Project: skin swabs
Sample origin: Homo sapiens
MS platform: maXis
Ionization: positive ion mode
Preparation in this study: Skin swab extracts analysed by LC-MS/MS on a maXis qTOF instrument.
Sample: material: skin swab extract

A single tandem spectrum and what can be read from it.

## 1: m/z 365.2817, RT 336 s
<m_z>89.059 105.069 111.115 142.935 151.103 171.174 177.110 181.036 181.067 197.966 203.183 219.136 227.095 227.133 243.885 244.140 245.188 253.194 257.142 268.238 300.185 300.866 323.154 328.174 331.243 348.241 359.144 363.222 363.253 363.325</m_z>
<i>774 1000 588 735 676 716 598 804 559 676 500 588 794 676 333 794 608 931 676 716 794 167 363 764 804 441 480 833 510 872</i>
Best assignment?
Small ions: 111.115 C8H15+, 89.059 C4H9O2+.
